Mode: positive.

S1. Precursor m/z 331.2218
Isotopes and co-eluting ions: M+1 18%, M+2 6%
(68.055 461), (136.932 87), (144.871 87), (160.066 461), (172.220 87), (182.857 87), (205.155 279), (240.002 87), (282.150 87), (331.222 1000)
Best ion formula, uncertain: C21H31O3+. This scan alone may not settle the call. Retention time: 16.3 min. CE 20.

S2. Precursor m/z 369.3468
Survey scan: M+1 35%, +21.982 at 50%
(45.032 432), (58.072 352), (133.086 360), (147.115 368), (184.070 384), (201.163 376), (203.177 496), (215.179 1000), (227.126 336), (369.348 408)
By mass alone: 45.032 C2H5O+. Retention time: 16.3 min. CE 20.

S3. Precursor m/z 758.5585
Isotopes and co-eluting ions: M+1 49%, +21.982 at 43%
(124.998 47) (C2H6O4P+), (184.070 1000) (C5H15NO4P+), (185.074 42), (758.559 235) (C42H81NO8P+ precursor)
Likely the lipid PC 34:2 (C42H80NO8P, [M+H]+). This scan alone may not settle the call. Confidence 0.89. Retention time: 16.3 min. CE 20.

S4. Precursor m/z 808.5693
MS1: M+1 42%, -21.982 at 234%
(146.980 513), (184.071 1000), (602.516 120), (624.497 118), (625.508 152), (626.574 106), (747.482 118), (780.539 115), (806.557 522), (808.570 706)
Best ion formula, uncertain: C46H81NO8P+. What was isolated is the M+2 isotope of that ion. Confidence 0.50. Retention time: 16.3 min. CE 20.

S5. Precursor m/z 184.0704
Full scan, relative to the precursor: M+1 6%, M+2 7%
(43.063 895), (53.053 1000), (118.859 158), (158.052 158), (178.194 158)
Best ion formula, uncertain: C5H15NO4P+. Possibly formed in the source. Much of the strong signal is not assigned to this ion. Retention time: 16.3 min. CE 20.

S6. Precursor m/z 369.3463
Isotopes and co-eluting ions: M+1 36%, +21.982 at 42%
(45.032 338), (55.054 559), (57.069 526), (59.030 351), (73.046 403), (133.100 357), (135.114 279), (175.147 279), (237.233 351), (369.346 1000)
By mass alone: 57.069 C4H9+, 55.054 C4H7+, 45.032 C2H5O+. Retention time: 16.3 min. CE 20.

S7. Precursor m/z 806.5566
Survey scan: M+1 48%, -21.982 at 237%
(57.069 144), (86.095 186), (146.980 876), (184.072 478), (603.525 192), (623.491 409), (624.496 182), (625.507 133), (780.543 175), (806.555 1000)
By mass alone: 86.095 C5H12N+, 57.069 C4H9+. Retention time: 16.3 min. CE 20.

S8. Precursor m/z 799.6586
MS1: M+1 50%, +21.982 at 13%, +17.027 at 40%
(146.980 60), (184.071 1000) (C5H15NO4P+), (184.092 44), (185.075 59), (575.492 36), (597.481 37), (784.577 36), (797.514 99), (797.613 40), (799.658 137) (C46H92N2O6P+ precursor)
Likely the lipid SM 41:2;O2 (C46H91N2O6P, [M+H]+). Confidence 0.75. Retention time: 16.3 min. CE 20.

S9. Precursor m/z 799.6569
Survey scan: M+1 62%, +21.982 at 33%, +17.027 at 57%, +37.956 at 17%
(146.979 214), (184.071 1000) (C5H15NO4P+), (194.998 69), (502.321 40), (780.540 43), (781.543 43), (784.576 73), (787.590 60), (797.516 87), (799.652 178)
Best ion formula, uncertain: C46H92N2O6P+. Confidence 0.58. Retention time: 16.4 min. CE 20.

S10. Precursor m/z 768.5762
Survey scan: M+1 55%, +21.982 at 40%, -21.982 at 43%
(146.981 255), (147.983 84), (167.063 83), (184.071 1000) (C5H15NO4P+), (185.076 88), (333.199 61), (574.905 63), (758.558 185), (760.565 104), (768.578 144)
Ion C44H83NO7P+, likely [M+H]+ of C44H82NO7P; structure open. This scan alone may not settle the call. Confidence 0.70. Retention time: 16.4 min. CE 20.

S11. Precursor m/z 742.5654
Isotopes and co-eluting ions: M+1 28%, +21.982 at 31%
(121.099 111) (C9H13+), (124.998 218) (C2H6O4P+), (146.980 161), (147.114 113), (184.071 1000) (C5H15NO4P+), (204.171 109), (239.233 121) (C16H31O+), (695.064 109), (735.021 147), (742.563 255) (C42H81NO7P+ precursor)
Best ion formula, uncertain: C42H81NO7P+. Confidence 0.58. Retention time: 16.4 min. CE 20.

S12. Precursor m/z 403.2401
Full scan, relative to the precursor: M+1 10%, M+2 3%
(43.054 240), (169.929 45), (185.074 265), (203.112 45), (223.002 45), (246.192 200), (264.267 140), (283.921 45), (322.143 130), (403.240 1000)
By mass alone: 43.054 C3H7+. Candidate ion formulas, none certain: C19H35N2O7+ 0.11. Retention time: 16.4 min. CE 20.

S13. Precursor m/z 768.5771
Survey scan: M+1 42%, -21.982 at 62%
(97.101 49) (C7H13+), (146.980 107), (184.071 1000) (C5H15NO4P+), (185.075 108), (666.458 56), (758.555 189), (759.562 75), (760.568 67), (766.560 71), (768.575 160)
Best ion formula, uncertain: C44H83NO7P+. This scan alone may not settle the call. Confidence 0.83. Retention time: 16.4 min. CE 20.

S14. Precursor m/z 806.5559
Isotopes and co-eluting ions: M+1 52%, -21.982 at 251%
(146.980 1000), (184.071 492) (C5H15NO4P+), (465.230 98), (601.512 174), (603.527 123), (623.491 221), (625.505 231), (626.512 111), (780.539 148), (806.556 876)
Best ion formula, uncertain: C46H81NO8P+. This scan alone may not settle the call. Confidence 0.85. Retention time: 16.4 min. CE 20.

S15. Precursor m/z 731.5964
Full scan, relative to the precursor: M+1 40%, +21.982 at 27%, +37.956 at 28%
(60.078 41), (124.998 92), (135.014 36), (184.071 1000) (C5H15NO4P+), (279.226 34), (313.282 37), (604.601 36), (729.572 34), (731.590 113)
Best ion formula, uncertain: C41H84N2O6P+. Likely class: Sphingolipids. Confidence 0.86. Retention time: 16.4 min. CE 20.

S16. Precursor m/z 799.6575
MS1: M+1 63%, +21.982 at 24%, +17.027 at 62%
(57.069 31), (184.071 1000) (C5H15NO4P+), (185.076 65), (640.560 30), (721.471 41), (780.543 76), (782.557 58), (784.577 92), (797.519 39), (799.657 84) (C46H92N2O6P+ precursor)
Ion C46H92N2O6P+, likely [M+H]+ of C46H91N2O6P; structure open. Confidence 0.83. Retention time: 16.4 min. CE 20.

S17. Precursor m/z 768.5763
(121.097 42), (146.982 64) (C4H4O4P+), (184.071 1000) (C5H15NO4P+), (443.238 52), (597.480 61) (C32H70O7P+), (721.469 60), (758.557 163), (760.564 67), (766.560 87), (768.576 158)
Best ion formula, uncertain: C44H83NO7P+. Likely class: Glycerophospholipids. This scan alone may not settle the call. Confidence 0.86. The spectrum may be mixed. Retention time: 16.4 min. CE 20.

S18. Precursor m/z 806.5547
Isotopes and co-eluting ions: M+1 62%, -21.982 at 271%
(146.980 755), (184.070 382) (C5H15NO4P+), (601.513 128), (602.518 103), (623.493 197), (625.513 142), (652.591 120), (747.486 100) (C43H72O8P+ (C3H9N lost)), (780.542 112) (C44H79NO8P+ (C2H2 lost)), (806.555 1000)
Best ion formula, uncertain: C46H81NO8P+. This scan alone may not settle the call. Confidence 0.88. Retention time: 16.4 min. CE 20.

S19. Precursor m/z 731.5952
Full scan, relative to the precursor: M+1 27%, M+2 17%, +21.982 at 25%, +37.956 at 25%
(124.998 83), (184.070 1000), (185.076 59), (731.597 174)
Best ion formula, uncertain: C41H84N2O6P+. This scan alone may not settle the call. Retention time: 16.4 min. CE 20.

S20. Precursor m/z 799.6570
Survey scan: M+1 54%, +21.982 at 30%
(136.045 36), (146.981 84), (184.071 1000) (C5H15NO4P+), (239.992 35), (322.996 32), (487.344 32), (516.232 37), (784.571 87), (797.519 67), (799.664 58) (C46H92N2O6P+ precursor)
Ion C46H92N2O6P+, likely [M+H]+ of C46H91N2O6P; structure open. This scan alone may not settle the call. Confidence 0.70. Retention time: 16.4 min. CE 20.

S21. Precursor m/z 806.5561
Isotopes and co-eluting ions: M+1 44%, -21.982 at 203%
(57.069 91) (C4H9+), (146.980 821), (184.071 444) (C5H15NO4P+), (601.511 140), (623.491 446), (624.494 93), (625.509 242), (780.539 208), (781.543 135), (806.557 1000) (C46H81NO8P+ precursor)
Best ion formula, uncertain: C46H81NO8P+. This scan alone may not settle the call. Confidence 0.87. Retention time: 16.4 min. CE 20.

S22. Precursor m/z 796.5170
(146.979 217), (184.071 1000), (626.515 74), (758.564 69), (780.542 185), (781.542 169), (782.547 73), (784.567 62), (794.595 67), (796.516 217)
Likely the lipid PC 34:2 (C42H80NO8P, [M+K]+). Another ion of the same compound would help confirm this. Confidence 0.86. The spectrum may be mixed. Retention time: 16.4 min. CE 20.

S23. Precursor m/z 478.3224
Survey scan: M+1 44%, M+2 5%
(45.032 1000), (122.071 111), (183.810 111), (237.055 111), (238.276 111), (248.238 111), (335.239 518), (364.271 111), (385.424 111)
By mass alone: 45.032 C2H5O+. Candidate ion formulas, none certain: C24H49NO6P+ 0.08. Retention time: 16.4 min. CE 20.

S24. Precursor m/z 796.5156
(146.982 137), (162.953 70) (C2H5KO4P+), (184.072 1000), (185.073 84), (597.475 95), (780.540 179), (781.544 91), (782.555 107), (794.592 86), (796.516 304) (C42H80KNO8P+ precursor)
Tentatively the lipid PC 34:2 (C42H80NO8P, [M+K]+). Another ion of the same compound would help confirm this. Confidence 0.66. The spectrum may be mixed. Retention time: 16.4 min. CE 20.

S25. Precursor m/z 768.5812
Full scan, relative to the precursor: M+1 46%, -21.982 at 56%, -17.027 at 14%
(56.046 37), (143.087 38), (146.979 248), (184.071 1000) (C5H15NO4P+), (525.298 51), (758.563 94), (759.566 85), (760.570 62), (766.563 52), (768.579 150) (C44H83NO7P+ precursor)
Best ion formula, uncertain: C44H83NO7P+. Likely class: Glycerophospholipids. Confidence 0.87. Retention time: 16.4 min. CE 20.

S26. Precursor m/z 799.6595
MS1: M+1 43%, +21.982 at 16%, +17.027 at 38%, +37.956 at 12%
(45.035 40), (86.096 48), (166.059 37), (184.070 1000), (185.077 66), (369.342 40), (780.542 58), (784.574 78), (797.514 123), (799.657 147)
Best ion formula, uncertain: C46H92N2O6P+. Retention time: 16.4 min. CE 20.

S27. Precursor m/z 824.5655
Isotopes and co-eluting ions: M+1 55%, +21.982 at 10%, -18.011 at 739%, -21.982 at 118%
(146.981 331) (C2H5NaO4P+), (162.953 390), (184.070 1000), (601.508 195), (639.487 190), (642.507 185), (721.461 274), (765.488 195), (780.545 297), (824.568 533) (C44H84NNaO9P+ precursor)
Best ion formula, uncertain: C44H84NNaO9P+. Another ion of the same compound would help confirm this. Confidence 0.77. Retention time: 16.4 min. CE 20.

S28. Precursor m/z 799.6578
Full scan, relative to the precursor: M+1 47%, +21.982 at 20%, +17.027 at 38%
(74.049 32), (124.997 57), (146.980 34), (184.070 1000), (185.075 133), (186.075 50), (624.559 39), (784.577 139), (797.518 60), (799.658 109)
Best ion formula, uncertain: C46H92N2O6P+. Retention time: 16.4 min. CE 20.

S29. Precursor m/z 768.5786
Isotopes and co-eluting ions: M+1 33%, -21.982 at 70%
(43.017 54) (C2H3O+), (86.096 51) (C5H12N+), (146.982 183) (C4H4O4P+), (184.070 1000), (185.073 47), (239.237 52) (C16H31O+), (575.492 75), (758.558 250), (759.561 83), (768.584 90) (C44H83NO7P+ precursor)
The ion is C44H83NO7P+. Likely class: Glycerophospholipids. This scan alone may not settle the call. Confidence 0.93. Retention time: 16.4 min. CE 20.

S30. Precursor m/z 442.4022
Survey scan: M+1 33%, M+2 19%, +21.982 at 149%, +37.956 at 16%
(41.038 103) (C3H5+), (45.033 496) (C2H5O+), (75.027 146), (158.134 284), (165.090 141), (176.145 194), (178.114 93), (424.392 1000) (C30H50N+ (H2O lost)), (425.393 377), (442.402 115) (C30H52NO+ precursor)
Best ion formula, uncertain: C30H52NO+. Confidence 0.58. Retention time: 16.4 min. CE 20.

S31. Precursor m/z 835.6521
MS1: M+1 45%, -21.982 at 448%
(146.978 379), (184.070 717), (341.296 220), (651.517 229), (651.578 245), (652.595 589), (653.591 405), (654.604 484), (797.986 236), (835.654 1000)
Best ion formula, uncertain: C47H93N2NaO6P+. This scan alone may not settle the call. Confidence 0.69. Retention time: 16.4 min. CE 20.

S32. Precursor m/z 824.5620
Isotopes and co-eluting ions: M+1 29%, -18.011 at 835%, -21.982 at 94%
(162.954 102), (184.071 1000), (184.086 138), (641.501 304), (780.540 199) (C42H80NNaO8P+ (C2H4O lost)), (808.573 211), (809.567 175), (822.520 242), (822.631 163), (824.571 197) (C44H84NNaO9P+ precursor)
Best ion formula, uncertain: C44H84NNaO9P+. Likely class: Glycerophospholipids. Another ion of the same compound would help confirm this. Confidence 0.81. Retention time: 16.4 min. CE 20.

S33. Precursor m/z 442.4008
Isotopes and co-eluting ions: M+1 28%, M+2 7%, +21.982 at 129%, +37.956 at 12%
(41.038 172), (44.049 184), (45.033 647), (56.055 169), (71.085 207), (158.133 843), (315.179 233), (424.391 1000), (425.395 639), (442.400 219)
Neutral losses: H2O to 424.391. By mass alone: 71.085 C5H11+, 45.033 C2H5O+, 44.049 C2H6N+, 41.038 C3H5+. Retention time: 16.4 min. CE 20.

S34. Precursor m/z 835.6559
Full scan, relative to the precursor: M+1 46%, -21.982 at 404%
(79.054 191) (C6H7+), (139.144 204), (146.979 509), (184.070 1000), (597.481 403), (652.593 834), (653.596 370), (776.588 377) (C44H84NNaO6P+ (C3H9N lost)), (833.571 225), (835.661 506) (C47H93N2NaO6P+ precursor)
Best ion formula, uncertain: C47H93N2NaO6P+. This scan alone may not settle the call. Confidence 0.71. Retention time: 16.4 min. CE 20.

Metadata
Organism or sample type: Homo sapiens
Mass spectrometer: Bruker TIMS tof MS
Study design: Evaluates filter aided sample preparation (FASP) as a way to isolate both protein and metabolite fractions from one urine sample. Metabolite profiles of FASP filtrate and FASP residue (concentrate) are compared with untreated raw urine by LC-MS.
Sample: material: urine; extract: FASP filtrate; chromatography: Reversed phase; Bruker Intensity Solo 1.8 C18-2 (2.1 × 100 mm 1.8 μm 90 Å); sample source: Urine
Project: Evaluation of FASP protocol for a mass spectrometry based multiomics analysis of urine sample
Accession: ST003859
